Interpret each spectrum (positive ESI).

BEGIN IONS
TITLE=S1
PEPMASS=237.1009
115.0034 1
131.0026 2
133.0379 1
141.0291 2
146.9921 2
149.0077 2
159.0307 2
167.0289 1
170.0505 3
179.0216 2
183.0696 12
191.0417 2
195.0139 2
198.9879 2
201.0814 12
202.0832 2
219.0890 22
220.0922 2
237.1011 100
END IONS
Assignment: Ion formula probably C15H13N2O+. This scan alone may not settle the call. RT 5.2 min.

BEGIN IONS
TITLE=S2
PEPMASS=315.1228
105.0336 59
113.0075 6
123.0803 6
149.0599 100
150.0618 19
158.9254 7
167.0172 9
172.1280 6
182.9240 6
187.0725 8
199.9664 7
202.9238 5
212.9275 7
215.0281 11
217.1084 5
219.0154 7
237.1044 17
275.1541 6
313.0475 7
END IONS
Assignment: [M+H]+ of C18H18O5; best candidate, uncertain: Diethylene glycol dibenzoate, O=C(OCCOCCOC(=O)c1ccccc1)c1ccccc1. This scan alone may not settle the call. Confidence 0.53. RT 5.2 min.
Peak assignments: 149.0599 C9H9O2+ (loss of C9H10O3); 123.0803 C8H11O+ (loss of C10H8O4); 105.0336 C7H5O+
Candidates for C18H18O5 [M+H]+, with the chance of each: Diethylene glycol dibenzoate, O=C(OCCOCCOC(=O)c1ccccc1)c1ccccc1, p=0.53; 2-[2-(2-benzoyloxyethoxy)ethyl]benzoic acid, O=C(OCCOCCc1ccccc1C(=O)O)c1ccccc1, p=0.04; other, p=0.43

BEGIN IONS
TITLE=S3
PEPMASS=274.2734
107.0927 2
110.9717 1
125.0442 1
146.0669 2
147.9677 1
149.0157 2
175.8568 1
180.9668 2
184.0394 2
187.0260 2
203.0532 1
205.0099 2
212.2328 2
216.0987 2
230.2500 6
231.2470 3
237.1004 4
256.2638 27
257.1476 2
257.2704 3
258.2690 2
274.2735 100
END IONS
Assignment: Ion formula probably C16H36NO2+. Confidence 0.83. RT 5.3 min.
Peak assignments: 274.2735 C16H36NO2+ (precursor); 256.2638 C16H34NO+ (loss of H2O)

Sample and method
Sample origin: Homo sapiens
Acquired on: maXis
This injection: material: breast milk; method: positive ESI, C18 RP-UPLC, maXis Impact, 5 uL injection; extract: methanol-water (4:1); clinical group: healthy
Repository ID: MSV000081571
